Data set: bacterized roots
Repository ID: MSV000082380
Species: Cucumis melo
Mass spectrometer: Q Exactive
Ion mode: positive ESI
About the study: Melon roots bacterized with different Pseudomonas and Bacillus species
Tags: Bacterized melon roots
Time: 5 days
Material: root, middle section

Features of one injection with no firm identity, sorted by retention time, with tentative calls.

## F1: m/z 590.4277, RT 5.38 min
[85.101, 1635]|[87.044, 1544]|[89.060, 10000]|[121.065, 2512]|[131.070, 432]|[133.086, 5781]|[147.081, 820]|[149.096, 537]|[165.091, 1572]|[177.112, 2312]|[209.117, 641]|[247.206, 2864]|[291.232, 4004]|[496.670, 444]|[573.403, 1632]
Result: Tentatively CCCCCCCCCc1ccc(OCCOCCOCCOCCOCCOCCOCCOCCO)cc1 or a related isomer (C31H56O9, [M+NH4]+). Likely class: Phenol ethers. Estimated probability 0.52.
Ranked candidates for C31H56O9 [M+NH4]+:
30% CCCCCCCCCc1ccc(OCCOCCOCCOCCOCCOCCOCCOCCO)cc1
20% CCCCCCC(C)(C)c1ccc(OCCOCCOCCOCCOCCOCCOCCOCCO)cc1
50% other

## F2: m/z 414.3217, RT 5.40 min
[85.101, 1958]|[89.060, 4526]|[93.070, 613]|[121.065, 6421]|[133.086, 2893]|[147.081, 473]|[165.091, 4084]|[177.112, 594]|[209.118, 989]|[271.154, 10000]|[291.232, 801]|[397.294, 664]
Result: Likely formula C23H40O5 ([M+NH4]+, ion C23H44NO5+). Estimated probability 1.00.
Ranked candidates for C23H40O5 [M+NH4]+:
30% CCCCCCC(C)(C)c1ccc(OCCOCCOCCOCCO)cc1
70% other

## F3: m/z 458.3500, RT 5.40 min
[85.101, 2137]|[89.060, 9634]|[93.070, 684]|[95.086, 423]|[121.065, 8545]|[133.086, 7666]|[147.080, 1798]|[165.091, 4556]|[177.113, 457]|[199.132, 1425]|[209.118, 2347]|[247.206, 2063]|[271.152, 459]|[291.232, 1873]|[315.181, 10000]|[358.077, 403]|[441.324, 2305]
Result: Mass differences fit NH3 to 441.324. Tentatively CCCCCCCCCc1ccc(OCCOCCOCCOCCOCCO)cc1 or a related isomer (C25H44O6, [M+NH4]+). Likely class: Benzene and substituted derivatives. Estimated probability 0.51.
Ranked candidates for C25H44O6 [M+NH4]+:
28% CCCCCCC(C)(C)c1ccc(OCCOCCOCCOCCOCCO)cc1
14% CCCCCCCCCc1ccc(OCCOCCOCCOCCOCCO)cc1
58% other

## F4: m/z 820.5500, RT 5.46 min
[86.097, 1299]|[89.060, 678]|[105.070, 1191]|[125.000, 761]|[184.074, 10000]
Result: Probably PC 38:7;O, C46H78NO9P, as [M+H]+. Estimated probability 0.87.

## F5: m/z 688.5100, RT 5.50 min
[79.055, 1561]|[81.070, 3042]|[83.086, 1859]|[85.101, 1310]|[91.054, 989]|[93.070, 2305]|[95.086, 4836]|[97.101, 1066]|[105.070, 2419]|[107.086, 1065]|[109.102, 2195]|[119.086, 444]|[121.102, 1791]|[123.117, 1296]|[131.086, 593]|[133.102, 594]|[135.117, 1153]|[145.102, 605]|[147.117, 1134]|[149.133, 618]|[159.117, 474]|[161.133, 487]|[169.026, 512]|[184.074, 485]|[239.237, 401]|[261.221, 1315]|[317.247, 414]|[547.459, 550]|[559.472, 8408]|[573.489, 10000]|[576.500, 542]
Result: By mass alone: 109.102 C8H13+, 105.070 C8H9+, 95.086 C7H11+, 93.070 C7H9+, 81.070 C6H9+.

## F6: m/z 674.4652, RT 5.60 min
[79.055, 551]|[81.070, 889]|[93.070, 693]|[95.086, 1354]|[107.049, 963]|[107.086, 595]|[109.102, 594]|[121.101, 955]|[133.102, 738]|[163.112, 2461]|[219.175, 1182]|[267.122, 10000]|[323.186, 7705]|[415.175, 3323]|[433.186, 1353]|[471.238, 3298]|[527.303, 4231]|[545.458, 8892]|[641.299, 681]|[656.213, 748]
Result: Likely CC(C)(C)c1cc(CCC(=O)OCC(CO)(CO)COC(=O)CCc2cc(C(C)(C)C)c(O)c(C(C)(C)C)c2)cc(C(C)(C)C)c1O (C39H60O8, [M+NH4]+). Likely class: Benzene and substituted derivatives. Estimated probability 0.73.
Ranked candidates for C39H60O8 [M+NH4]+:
73% CC(C)(C)c1cc(CCC(=O)OCC(CO)(CO)COC(=O)CCc2cc(C(C)(C)C)c(O)c(C(C)(C)C)c2)cc(C(C)(C)C)c1O
27% other

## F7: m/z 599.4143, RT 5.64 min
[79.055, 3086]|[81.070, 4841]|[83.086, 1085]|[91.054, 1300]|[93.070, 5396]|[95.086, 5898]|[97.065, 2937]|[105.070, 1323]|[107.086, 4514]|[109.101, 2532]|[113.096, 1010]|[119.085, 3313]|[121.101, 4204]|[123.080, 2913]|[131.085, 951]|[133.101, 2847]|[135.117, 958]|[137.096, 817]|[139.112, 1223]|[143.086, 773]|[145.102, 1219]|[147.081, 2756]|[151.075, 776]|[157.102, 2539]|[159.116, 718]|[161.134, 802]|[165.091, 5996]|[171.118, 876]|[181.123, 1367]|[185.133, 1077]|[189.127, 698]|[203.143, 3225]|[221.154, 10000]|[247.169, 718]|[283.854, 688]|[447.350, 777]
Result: By mass alone: 121.101 C9H13+, 107.086 C8H11+, 95.086 C7H11+, 93.070 C7H9+, 81.070 C6H9+. Ranked ion formulas (unconfirmed): C33H59O9+ (100% of fragment height).

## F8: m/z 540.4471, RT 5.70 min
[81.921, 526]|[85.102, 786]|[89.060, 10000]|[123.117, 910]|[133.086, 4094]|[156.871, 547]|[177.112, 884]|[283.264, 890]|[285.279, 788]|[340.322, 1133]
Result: Tentatively CCCCCCCCCCCCCCOCCOCCOCCOCCOCCOCCOCCO or a related isomer (C28H58O8, [M+NH4]+). Likely class: Organooxygen compounds. Estimated probability 0.53.
Ranked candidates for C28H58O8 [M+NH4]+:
53% CCCCCCCCCCCCCCOCCOCCOCCOCCOCCOCCOCCO
47% other

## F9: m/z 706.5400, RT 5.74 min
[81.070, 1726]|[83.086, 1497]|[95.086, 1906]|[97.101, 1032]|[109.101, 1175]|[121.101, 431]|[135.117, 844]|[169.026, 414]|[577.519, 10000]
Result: Likely formula C38H73O8P ([M+NH4]+, ion C38H77NO8P+). Estimated probability 0.76.
Ranked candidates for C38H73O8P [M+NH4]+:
30% CCCCCCCCC=CCCCCCCCC(=O)OC(COC(=O)CCCCCCCCCCCCCCC)COP(=O)(O)OC
4% CCCCCCCCCC=CCCCCCCCC(=O)OC(COC(=O)CCCCCCCCCCCCCC)COP(=O)(O)OC
3% CCCCCCCC=CCCCCCCCC(=O)OC(COC(=O)CCCCCCCCCCCCCCCC)COP(=O)(O)OC
3% CCCCCCCCC=CCCCCCCCCCC(=O)OC(COC(=O)CCCCCCCCCCCCC)COP(=O)(O)OC
3% CCCCCCCCC=CCCCCCCCC(=O)OCC(COP(=O)(O)OC)OC(=O)CCCCCCCCCCCCCCC (in silico)
57% other

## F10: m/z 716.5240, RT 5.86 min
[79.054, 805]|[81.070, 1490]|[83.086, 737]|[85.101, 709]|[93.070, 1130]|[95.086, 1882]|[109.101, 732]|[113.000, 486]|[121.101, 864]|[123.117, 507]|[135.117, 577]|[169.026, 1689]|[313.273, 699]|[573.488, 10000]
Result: Likely formula C39H71O8P ([M+NH4]+, ion C39H75NO8P+). Likely class: Glycerophospholipids. Estimated probability 0.98.
Ranked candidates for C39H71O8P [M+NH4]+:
30% CCC=CCC=CCC=CCCCCCCCC(=O)OC(COC(=O)CCCCCCCCCCCCCCC)COP(=O)(O)OCC
5% CCC=CCC=CCC=CCCCCCCCCCC(=O)OC(COC(=O)CCCCCCCCCCCCC)COP(=O)(O)OCC
4% CCC=CCC=CCC=CCCCCCCCC(=O)OCC(COP(=O)(O)OCC)OC(=O)CCCCCCCCCCCCCCC (in silico)
61% other

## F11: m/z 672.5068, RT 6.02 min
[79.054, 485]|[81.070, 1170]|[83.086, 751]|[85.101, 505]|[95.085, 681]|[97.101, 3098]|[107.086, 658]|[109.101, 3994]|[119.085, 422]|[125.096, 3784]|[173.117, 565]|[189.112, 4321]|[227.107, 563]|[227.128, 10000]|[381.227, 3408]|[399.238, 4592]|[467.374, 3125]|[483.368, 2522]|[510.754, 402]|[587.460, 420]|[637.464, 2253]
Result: Ion formula probably C37H70NO9+.

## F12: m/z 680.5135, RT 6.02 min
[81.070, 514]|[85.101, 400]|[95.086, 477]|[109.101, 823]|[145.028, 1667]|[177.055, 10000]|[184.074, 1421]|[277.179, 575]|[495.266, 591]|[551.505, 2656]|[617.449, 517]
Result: Tentatively COc1cc(C=CC(=O)OCCCCCCCCCCCCCCCCCCCCCCCCCC(=O)OCC(O)CO)ccc1O or a related isomer (C39H66O8, [M+NH4]+). This scan alone may not settle the call. Estimated probability 0.51.
Ranked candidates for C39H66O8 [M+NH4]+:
51% COc1cc(C=CC(=O)OCCCCCCCCCCCCCCCCCCCCCCCCCC(=O)OCC(O)CO)ccc1O
49% other

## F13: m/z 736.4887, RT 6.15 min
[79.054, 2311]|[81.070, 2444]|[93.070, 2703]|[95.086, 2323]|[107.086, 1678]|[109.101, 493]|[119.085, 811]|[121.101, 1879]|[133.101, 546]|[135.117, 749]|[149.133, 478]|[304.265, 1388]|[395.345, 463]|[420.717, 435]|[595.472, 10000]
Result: A weak lead: PE 36:6, C41H70NO8P, [M+H]+. Estimated probability 0.66.

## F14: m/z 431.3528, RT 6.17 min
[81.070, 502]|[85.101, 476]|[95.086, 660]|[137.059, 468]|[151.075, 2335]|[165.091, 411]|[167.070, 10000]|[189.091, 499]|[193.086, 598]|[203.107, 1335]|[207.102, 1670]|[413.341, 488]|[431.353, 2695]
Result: Ion formula probably C28H47O3+. This scan alone may not settle the call. Estimated probability 0.70.

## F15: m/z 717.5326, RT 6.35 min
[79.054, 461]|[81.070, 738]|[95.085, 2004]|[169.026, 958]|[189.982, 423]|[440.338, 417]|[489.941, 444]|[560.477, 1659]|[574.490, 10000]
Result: By mass alone: 95.085 C7H11+, 81.070 C6H9+.
